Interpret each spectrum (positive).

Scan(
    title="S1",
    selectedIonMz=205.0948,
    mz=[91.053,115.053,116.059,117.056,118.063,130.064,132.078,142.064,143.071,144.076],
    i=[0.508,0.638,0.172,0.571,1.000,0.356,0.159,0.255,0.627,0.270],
    label=["C7H7+","C9H7+ loss of C2H6N2O2","","","C8H8N+ loss of C3H5NO2","C9H8N+ loss of C2H5NO2","","C10H8N+ loss of CH5NO2","",""]
)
Tentatively Tryptophan, NC(Cc1c[nH]c2ccccc12)C(=O)O (C11H12N2O2, [M+H]+). It comes off at 150 s.
Structure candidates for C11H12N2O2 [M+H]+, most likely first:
- 0.51 Tryptophan, NC(Cc1c[nH]c2ccccc12)C(=O)O
- 0.49 none of these

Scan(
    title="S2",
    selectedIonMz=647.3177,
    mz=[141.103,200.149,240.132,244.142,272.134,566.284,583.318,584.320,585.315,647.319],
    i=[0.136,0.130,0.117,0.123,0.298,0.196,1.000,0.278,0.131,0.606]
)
No formula scored well. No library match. It comes off at 162 s.

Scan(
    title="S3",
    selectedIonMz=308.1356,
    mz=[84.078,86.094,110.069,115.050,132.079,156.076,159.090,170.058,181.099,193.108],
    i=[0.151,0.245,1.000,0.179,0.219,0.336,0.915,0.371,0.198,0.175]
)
No formula scored well. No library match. It comes off at 179 s.

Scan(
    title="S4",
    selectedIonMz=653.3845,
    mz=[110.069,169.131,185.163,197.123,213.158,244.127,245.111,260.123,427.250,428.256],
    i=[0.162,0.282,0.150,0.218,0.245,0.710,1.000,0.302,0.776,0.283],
    label=["C5H8N3+","C9H17N2O+","C10H21N2O+","C5H17N4O4+","C11H21N2O2+","C10H18N3O4+","","","",""]
)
Likely formula C31H52N6O9 ([M+H]+, ion C31H53N6O9+). This scan alone may not settle the call. It comes off at 207 s.
Structure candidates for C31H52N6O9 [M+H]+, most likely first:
- 0.24 CC(C)CC(NC(=O)C(N)C(C)C)C(=O)N1CCCC1C(=O)NC(C(=O)N1CCCC1C(=O)NC(CCC(=O)O)C(=O)O)C(C)C
- 0.76 none of these

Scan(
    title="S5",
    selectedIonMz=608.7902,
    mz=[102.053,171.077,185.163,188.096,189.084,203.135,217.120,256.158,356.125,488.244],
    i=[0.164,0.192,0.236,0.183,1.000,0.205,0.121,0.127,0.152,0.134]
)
Fragments with one fitting formula: 102.053 C4H8NO2+. No formula scored well. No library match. It comes off at 213 s.

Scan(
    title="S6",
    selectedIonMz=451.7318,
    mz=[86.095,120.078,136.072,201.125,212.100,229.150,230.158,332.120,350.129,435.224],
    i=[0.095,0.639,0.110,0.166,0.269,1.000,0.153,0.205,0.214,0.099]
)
Fragments with one fitting formula: 86.095 C5H12N+. No formula scored well. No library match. It comes off at 232 s.

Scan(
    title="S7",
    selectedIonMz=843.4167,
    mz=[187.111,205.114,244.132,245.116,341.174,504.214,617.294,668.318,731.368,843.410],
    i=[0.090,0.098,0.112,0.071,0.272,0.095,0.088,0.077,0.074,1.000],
    label=["C13H15O+","","","","","","","","","C38H60N8NaO12+ (precursor)"]
)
Likely formula C38H60N8O12 ([M+Na]+, ion C38H60N8NaO12+). Another ion of the same compound would help confirm this. It comes off at 235 s.

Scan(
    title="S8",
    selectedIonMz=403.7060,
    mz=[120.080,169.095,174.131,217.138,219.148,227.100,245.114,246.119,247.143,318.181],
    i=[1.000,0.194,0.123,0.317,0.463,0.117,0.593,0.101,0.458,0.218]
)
Fragments with one fitting formula: 120.080 C8H10N+. No formula scored well. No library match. It comes off at 238 s.

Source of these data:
Source: Mus musculus
Instrument: maXis
Preparation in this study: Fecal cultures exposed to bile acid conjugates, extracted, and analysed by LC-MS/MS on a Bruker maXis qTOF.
Material: fecal culture
Dose: 5 uM
Method: LC-MS maXis
Treatment: Ile-conjugated bile acid
Study: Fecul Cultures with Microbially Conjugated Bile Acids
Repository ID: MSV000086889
